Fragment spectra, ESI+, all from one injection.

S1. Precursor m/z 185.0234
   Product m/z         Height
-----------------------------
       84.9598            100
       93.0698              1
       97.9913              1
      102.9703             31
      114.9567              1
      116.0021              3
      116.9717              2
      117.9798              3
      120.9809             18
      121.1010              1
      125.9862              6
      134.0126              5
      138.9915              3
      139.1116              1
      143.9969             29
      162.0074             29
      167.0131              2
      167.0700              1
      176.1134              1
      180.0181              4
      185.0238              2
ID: Probably not a sample metabolite as such: calcium adduct ion, CaC5H9N2O3+. (p = 0.93). RT = 5.2 min

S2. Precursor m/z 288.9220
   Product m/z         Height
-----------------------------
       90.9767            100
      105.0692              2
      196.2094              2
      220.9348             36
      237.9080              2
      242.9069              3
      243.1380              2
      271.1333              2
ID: Reads as inorganic or metal-containing ion. This scan alone may not settle the call. (p = 0.78). RT = 5.2 min

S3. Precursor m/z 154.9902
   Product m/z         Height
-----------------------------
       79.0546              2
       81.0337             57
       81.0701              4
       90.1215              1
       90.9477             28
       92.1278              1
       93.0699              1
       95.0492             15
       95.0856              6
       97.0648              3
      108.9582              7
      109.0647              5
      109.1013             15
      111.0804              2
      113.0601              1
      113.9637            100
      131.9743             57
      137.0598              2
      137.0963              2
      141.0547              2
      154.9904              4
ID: Probably not a sample metabolite as such: iron adduct ion, FeC4H7N2O+. (p = 0.92). RT = 5.3 min

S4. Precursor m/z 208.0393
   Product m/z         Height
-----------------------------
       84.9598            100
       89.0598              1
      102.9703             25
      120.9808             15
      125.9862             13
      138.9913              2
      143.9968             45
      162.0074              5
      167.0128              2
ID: Probably not a sample metabolite as such: calcium adduct ion, CaC7H10N3O2+. (p = 0.80). RT = 5.3 min

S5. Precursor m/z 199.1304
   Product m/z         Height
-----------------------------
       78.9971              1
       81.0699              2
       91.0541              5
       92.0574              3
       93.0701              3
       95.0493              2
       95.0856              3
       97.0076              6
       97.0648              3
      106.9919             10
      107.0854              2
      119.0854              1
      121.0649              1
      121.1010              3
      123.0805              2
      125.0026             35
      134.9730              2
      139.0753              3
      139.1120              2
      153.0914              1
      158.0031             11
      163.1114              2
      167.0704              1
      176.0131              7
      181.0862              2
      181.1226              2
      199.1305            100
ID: Tentative composition C9H20NaO3+. Another ion of the same compound would help confirm this. RT = 5.4 min

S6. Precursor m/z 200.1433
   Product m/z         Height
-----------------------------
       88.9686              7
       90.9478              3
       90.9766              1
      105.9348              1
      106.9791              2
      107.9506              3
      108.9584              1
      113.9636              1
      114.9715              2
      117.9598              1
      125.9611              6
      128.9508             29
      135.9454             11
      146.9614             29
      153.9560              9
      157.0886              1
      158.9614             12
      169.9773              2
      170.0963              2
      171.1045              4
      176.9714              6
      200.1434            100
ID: Reads as inorganic or metal-containing ion. (p = 0.80). RT = 5.5 min

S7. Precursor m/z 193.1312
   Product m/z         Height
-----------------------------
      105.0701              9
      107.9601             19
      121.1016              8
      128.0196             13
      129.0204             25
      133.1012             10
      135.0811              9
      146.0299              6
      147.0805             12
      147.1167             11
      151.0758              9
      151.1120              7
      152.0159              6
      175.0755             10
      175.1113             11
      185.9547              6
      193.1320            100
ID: Tentative composition C9H18N2NaO+. Another ion of the same compound would help confirm this. RT = 5.6 min

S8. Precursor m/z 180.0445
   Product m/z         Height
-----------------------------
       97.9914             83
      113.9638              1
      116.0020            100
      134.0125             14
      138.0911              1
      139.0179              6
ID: Probably not a sample metabolite as such: calcium adduct ion, CaC6H10N3O+. (p = 0.90). RT = 5.6 min

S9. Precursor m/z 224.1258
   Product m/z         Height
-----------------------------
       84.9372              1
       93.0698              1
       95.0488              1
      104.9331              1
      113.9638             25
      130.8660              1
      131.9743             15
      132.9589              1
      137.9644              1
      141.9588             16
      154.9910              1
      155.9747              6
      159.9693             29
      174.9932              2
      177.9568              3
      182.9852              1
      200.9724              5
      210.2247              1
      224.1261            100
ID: Reads as inorganic or metal-containing ion. (p = 0.80). RT = 5.6 min

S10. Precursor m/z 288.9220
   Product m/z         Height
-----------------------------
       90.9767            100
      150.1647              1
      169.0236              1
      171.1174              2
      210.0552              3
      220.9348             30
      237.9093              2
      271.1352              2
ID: Reads as inorganic or metal-containing ion. This scan alone may not settle the call. (p = 0.71). RT = 5.6 min

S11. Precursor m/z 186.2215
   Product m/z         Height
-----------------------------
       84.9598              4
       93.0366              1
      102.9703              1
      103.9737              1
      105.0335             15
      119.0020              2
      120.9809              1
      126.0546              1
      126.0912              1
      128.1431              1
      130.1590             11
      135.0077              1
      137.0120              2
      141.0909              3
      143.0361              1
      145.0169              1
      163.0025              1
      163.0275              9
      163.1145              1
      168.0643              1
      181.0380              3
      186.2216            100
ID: Neutral losses: C4H8 to 130.1590. Fragment formulas: 130.1590 C8H20N+, 128.1431 C8H18N+. Tentative composition C12H28N+. RT = 5.7 min

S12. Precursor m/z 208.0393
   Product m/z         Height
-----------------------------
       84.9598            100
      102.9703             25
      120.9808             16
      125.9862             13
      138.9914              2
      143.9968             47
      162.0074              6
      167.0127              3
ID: Probably not a sample metabolite as such: calcium adduct ion, CaC7H10N3O2+. (p = 0.80). RT = 5.8 min

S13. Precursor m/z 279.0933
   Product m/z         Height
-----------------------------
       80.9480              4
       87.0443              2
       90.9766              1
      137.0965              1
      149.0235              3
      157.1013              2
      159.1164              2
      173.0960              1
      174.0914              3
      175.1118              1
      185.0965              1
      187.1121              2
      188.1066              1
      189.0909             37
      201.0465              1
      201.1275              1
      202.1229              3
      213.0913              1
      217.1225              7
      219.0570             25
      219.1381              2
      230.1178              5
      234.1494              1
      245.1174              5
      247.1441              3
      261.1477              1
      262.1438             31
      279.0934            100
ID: Tentative composition C18H16OP+. This scan alone may not settle the call. RT = 5.8 min

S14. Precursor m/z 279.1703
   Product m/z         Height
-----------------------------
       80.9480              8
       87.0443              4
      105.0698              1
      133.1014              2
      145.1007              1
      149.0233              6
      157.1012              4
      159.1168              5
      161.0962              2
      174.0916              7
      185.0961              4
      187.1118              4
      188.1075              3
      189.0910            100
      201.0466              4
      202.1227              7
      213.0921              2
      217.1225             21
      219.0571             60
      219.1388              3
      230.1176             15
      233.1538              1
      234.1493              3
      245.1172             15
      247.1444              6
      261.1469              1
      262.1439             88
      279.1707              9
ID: Neutral losses: NH3 to 262.1439. Tentative composition C15H23N2O3+. Another ion of the same compound would help confirm this. (p = 0.65). RT = 5.8 min

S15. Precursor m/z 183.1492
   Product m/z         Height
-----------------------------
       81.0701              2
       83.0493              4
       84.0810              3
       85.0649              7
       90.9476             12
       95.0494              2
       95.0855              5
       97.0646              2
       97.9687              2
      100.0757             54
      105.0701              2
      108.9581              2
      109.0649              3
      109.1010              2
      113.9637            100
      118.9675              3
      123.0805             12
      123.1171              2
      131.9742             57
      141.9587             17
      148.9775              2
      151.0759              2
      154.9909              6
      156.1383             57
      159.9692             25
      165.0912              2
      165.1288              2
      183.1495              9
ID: Neutral losses: HCN to 156.1383. Fragments: 156.1383 C9H18NO+, 123.0805 C8H11O+, 100.0757 C5H10NO+. C10H19N2O+; most likely C10H18N2O as [M+H]+. No structure assigned. Much of the strong signal is not assigned to this ion. RT = 5.8 min

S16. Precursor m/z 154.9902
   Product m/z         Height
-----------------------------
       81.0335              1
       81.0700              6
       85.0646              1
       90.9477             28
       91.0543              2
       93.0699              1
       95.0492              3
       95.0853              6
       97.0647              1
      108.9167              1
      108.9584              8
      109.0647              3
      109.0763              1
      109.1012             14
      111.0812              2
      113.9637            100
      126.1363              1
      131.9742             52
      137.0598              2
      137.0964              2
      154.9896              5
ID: Probably not a sample metabolite as such: iron adduct ion, FeC4H7N2O+. (p = 0.92). RT = 5.8 min

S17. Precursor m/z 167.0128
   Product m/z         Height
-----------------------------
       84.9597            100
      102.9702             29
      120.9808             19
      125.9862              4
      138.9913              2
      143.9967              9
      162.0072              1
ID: Reads as inorganic or metal-containing ion. (p = 0.80). RT = 5.9 min

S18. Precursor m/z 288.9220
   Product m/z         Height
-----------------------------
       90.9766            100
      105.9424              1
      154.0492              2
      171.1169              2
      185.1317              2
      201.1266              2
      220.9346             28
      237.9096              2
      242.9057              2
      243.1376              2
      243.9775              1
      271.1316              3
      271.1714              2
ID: Reads as inorganic or metal-containing ion. This scan alone may not settle the call. (p = 0.78). RT = 6.1 min

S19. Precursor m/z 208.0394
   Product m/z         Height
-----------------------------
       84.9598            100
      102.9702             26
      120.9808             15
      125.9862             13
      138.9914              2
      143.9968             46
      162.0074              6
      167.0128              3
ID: Probably not a sample metabolite as such: calcium adduct ion, CaC7H10N3O2+. (p = 0.80). RT = 6.2 min

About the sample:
Source given for the study: environmental samples
Mass spectrometer: Q Exactive
Sample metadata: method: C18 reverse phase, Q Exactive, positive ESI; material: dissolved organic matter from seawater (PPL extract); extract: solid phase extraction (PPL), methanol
Study: Lab ETNP 2017 and 2018
